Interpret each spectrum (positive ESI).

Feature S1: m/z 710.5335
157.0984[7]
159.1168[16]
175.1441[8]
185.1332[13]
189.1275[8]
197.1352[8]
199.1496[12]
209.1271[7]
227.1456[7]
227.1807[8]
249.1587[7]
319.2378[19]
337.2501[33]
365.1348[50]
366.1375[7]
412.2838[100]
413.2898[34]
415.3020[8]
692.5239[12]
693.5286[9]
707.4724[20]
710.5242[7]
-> Losses from the precursor: H2O to 692.5239. By mass alone: 159.1168 C12H15+. No confident formula. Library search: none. Retention time: 8.4 min.

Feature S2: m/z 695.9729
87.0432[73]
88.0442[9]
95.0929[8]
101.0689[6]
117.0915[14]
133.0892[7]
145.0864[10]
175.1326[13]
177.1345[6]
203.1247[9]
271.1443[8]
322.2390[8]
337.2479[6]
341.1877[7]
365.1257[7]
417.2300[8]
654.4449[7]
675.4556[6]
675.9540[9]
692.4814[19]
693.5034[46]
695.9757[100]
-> By mass alone: 145.0864 C7H13O3+, 117.0915 C6H13O2+, 87.0432 C4H7O2+. No confident formula. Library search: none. Retention time: 8.4 min.

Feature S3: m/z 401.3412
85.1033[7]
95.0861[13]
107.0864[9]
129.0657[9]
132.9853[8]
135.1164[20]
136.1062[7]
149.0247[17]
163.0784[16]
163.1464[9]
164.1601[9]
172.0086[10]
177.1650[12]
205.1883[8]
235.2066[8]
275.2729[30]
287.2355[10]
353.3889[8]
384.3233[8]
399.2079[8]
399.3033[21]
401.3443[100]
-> By mass alone: 135.1164 C10H15+, 129.0657 C5H9N2O2+, 107.0864 C8H11+, 95.0861 C7H11+. No confident formula. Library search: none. Retention time: 8.5 min.

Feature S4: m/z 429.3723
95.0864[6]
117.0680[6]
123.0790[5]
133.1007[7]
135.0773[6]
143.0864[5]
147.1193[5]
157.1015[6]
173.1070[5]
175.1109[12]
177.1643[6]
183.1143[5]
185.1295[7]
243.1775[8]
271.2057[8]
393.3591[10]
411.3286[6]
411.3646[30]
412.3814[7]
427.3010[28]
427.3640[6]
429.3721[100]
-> Tentative composition C29H49O2+. Retention time: 8.5 min.

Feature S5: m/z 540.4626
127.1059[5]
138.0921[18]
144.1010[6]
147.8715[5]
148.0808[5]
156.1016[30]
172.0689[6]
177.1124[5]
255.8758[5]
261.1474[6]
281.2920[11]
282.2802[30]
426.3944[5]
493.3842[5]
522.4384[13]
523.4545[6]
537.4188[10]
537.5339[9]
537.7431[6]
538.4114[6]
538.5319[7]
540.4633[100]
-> Tentative composition C32H62NO5+. Retention time: 8.5 min.

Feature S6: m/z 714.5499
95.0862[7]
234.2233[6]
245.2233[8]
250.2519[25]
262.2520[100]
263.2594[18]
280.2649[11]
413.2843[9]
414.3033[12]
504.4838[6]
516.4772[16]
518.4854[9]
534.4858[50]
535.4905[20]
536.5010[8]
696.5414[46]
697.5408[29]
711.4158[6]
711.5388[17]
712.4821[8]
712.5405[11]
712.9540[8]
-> Tentatively the lipid HexCer 34:2;O3 (C40H75NO9, [M+H]+). Confidence 0.59. Retention time: 8.5 min.
Peak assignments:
- m/z 696.5414 C40H74NO8+ (loss of H2O)
- m/z 536.5010 C34H66NO3+ (loss of C6H10O6)
- m/z 534.4858 C34H64NO3+ (loss of C6H12O6)
- m/z 516.4772 C34H62NO2+ (loss of C6H14O7)
- m/z 280.2649 C18H34NO+
- m/z 262.2520 C18H32N+
- m/z 250.2519 C17H32N+
- m/z 95.0862 C7H11+

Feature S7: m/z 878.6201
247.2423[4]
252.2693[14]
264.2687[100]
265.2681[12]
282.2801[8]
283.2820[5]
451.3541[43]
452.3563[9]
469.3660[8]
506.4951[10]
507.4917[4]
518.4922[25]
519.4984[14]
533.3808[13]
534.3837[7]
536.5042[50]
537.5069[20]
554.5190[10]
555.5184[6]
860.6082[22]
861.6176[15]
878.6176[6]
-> Tentatively the lipid Hex2Cer 34:1;O3 (C46H87NO14, [M+H]+). Confidence 0.85. Retention time: 8.5 min.
Peak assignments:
- m/z 878.6176 C46H88NO14+ precursor
- m/z 861.6176 C46H87NO13+•
- m/z 860.6082 C46H86NO13+ (loss of H2O)
- m/z 536.5042 C34H66NO3+
- m/z 518.4922 C34H64NO2+
- m/z 506.4951 C33H64NO2+
- m/z 469.3660 C31H49O3+
- m/z 282.2801 C18H36NO+
- m/z 264.2687 C18H34N+
- m/z 252.2693 C17H34N+

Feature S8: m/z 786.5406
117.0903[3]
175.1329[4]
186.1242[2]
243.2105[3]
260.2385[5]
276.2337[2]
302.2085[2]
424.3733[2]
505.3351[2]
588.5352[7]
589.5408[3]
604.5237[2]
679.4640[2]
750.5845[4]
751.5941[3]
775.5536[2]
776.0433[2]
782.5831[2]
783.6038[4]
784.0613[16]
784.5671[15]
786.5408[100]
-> Tentative composition C46H77NO7P+. This scan alone may not settle the call. Retention time: 8.5 min.

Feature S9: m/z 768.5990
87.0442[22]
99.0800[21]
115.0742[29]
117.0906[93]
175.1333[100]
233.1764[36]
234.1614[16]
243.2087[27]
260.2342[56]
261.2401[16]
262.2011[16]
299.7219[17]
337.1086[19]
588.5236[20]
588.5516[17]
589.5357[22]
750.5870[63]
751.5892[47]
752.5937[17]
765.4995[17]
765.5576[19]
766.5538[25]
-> Tentatively the lipid HexCer 38:3;O3 (C44H81NO9, [M+H]+). This scan alone may not settle the call. Confidence 0.65. Retention time: 8.6 min.
Peak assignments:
- m/z 750.5870 C44H80NO8+ (loss of H2O)
- m/z 589.5357 C42H69O+ (loss of C2H13NO8)
- m/z 588.5516 C42H70N+ (loss of C2H12O9)
- m/z 588.5236 C42H68O+•
- m/z 262.2011 C13H28NO4+
- m/z 234.1614 C15H22O2+•
- m/z 233.1764 C15H23NO+•
- m/z 175.1333 C9H19O3+
- m/z 117.0906 C6H13O2+
- m/z 99.0800 C6H11O+
- m/z 87.0442 C4H7O2+

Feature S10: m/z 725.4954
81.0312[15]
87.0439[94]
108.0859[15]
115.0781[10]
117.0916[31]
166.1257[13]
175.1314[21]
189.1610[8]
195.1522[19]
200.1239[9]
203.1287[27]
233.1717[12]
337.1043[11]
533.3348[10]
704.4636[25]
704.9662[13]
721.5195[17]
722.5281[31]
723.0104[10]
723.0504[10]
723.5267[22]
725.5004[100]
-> By mass alone: 117.0916 C6H13O2+, 87.0439 C4H7O2+. No confident formula. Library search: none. Retention time: 8.6 min.

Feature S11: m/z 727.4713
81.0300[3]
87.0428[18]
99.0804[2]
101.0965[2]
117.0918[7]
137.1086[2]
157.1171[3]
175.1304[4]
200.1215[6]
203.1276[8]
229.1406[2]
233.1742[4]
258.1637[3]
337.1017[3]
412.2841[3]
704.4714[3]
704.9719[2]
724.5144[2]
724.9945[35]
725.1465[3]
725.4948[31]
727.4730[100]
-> By mass alone: 117.0918 C6H13O2+, 101.0965 C6H13O+. No confident formula. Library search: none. Retention time: 8.6 min.

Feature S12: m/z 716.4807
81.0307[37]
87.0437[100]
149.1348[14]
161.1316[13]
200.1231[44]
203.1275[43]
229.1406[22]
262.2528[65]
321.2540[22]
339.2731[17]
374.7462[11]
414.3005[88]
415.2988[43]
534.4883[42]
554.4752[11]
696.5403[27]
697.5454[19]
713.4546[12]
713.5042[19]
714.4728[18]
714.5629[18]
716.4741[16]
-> By mass alone: 87.0437 C4H7O2+. No confident formula. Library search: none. Retention time: 8.6 min.

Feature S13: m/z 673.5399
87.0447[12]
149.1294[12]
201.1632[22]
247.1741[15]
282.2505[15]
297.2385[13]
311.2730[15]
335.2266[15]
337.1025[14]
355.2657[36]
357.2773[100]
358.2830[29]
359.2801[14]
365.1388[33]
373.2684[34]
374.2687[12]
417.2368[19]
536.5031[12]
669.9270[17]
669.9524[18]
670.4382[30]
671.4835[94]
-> Tentative composition C42H73O6+. Retention time: 8.6 min.

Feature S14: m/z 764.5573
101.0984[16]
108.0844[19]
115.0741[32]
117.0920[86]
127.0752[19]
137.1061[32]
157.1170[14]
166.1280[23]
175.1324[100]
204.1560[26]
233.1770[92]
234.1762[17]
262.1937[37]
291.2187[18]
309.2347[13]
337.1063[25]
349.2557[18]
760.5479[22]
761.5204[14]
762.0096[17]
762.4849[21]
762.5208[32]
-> Tentative composition C44H79NO7P+. This scan alone may not settle the call. Retention time: 8.6 min.

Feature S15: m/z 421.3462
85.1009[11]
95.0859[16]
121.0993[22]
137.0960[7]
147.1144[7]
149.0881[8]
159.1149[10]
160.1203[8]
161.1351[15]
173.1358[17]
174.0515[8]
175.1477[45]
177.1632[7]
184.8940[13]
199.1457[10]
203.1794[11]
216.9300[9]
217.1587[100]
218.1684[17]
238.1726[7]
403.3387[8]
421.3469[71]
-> Tentative composition C30H45O+. Likely class: Prenol lipids. Confidence 0.86. Retention time: 8.6 min.
Peak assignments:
- m/z 421.3469 C30H45O+ precursor
- m/z 217.1587 C15H21O+
- m/z 203.1794 C15H23+
- m/z 177.1632 C13H21+
- m/z 175.1477 C13H19+
- m/z 137.0960 C9H13O+
- m/z 95.0859 C7H11+
- m/z 85.1009 C6H13+
Chance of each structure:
- 0.06 Betulinic Acid, C=C(C)C1CCC2(C(=O)O)CCC3(C)C(CCC4C5(C)CCC(O)C(C)(C)C5CCC43C)C12 as [M+H-2H2O]+
- 0.04 CC#CCCCC(C)=CCCC(C)=CCCC(C)=CCCC(C)=CCCc1ccoc1 as [M+H]+
- 0.90 not listed

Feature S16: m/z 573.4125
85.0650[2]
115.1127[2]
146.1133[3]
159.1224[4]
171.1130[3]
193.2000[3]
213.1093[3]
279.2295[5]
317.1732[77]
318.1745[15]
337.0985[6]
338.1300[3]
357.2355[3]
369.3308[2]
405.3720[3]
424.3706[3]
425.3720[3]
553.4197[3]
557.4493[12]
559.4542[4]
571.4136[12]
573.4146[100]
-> Tentative composition C35H57O6+. This scan alone may not settle the call. Confidence 0.81. Retention time: 8.6 min.
Peak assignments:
- m/z 573.4146 C35H57O6+ precursor
- m/z 405.3720 C27H49O2+ (loss of C8H8O4)
- m/z 317.1732 C19H25O4+

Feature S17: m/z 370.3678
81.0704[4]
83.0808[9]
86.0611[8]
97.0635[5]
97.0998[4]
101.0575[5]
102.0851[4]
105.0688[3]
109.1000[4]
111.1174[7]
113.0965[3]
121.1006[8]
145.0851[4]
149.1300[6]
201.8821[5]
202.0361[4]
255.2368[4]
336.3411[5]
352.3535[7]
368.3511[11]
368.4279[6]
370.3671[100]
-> Ion formula C23H48NO2+; adduct and structure open. Retention time: 8.7 min.

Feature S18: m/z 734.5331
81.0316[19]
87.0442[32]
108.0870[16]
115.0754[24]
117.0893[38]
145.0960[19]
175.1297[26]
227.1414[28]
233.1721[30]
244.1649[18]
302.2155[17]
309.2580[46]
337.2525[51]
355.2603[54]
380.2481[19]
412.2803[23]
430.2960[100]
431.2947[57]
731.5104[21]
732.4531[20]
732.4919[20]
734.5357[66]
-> Ion C41H72N3O8+, likely [M+H]+ of C41H71N3O8; structure open. Likely class: Steroids and steroid derivatives. Confidence 0.75. Retention time: 8.7 min.
Peak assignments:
- m/z 734.5357 C41H72N3O8+ precursor
- m/z 430.2960 C26H40NO4+
- m/z 412.2803 C21H38N3O5+
- m/z 380.2481 C29H32+•
- m/z 355.2603 C19H35N2O4+
- m/z 337.2525 C24H33O+
- m/z 309.2580 C23H33+
- m/z 244.1649 C11H22N3O3+
- m/z 227.1414 C14H17N3+•
- m/z 115.0754 C6H11O2+
- m/z 87.0442 C4H7O2+
- m/z 81.0316 C3H3N3+•
Chance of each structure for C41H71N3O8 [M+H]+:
- 0.48 CCCCCCCCOC(=O)CCC(C)C1CCC2C3C(OC(=O)CCN)CC4CC(OC(=O)CCN)CCC4(C)C3CC(OC(=O)CCN)C12C
- 0.04 CCCCCCCOC(=O)CCC(C)C1CCC2C3C(OC(=O)CCCN)CC4CC(OC(=O)CCN)CCC4(C)C3CC(OC(=O)CCN)C12C
- 0.48 not listed

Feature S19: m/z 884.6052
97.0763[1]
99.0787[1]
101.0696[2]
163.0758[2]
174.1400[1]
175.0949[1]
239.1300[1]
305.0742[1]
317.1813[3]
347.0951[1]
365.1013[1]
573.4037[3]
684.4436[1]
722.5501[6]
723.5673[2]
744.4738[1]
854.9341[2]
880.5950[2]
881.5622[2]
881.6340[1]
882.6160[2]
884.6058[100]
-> Ion formula C46H87NNaO13+; adduct and structure open. This scan alone may not settle the call. Retention time: 8.7 min.

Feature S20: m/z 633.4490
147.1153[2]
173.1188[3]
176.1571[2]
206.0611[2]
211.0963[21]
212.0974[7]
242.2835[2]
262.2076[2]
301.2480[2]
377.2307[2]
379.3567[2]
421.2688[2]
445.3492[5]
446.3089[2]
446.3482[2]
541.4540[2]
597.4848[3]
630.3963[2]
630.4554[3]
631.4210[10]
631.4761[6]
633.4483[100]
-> Tentative composition C39H62NaO5+. Another ion of the same compound would help confirm this. Retention time: 8.7 min.

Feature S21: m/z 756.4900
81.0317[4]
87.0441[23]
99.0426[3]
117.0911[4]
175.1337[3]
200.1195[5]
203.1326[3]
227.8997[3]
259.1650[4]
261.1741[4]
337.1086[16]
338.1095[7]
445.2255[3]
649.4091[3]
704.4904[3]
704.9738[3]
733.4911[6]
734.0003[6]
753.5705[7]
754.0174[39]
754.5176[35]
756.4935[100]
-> Tentative composition C40H70NO12+. This scan alone may not settle the call. Retention time: 8.7 min.

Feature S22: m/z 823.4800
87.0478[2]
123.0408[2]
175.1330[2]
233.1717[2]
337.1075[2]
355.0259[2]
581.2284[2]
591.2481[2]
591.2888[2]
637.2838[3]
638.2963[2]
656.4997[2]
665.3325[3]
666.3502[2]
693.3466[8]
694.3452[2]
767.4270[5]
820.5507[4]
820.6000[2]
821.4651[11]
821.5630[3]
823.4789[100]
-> Tentative composition C42H72NaO14+. This scan alone may not settle the call. Retention time: 8.7 min.

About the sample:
Organism: Homo sapiens
MS platform: maXis
Material: feces
Dataset: Danone fermentation study
Repository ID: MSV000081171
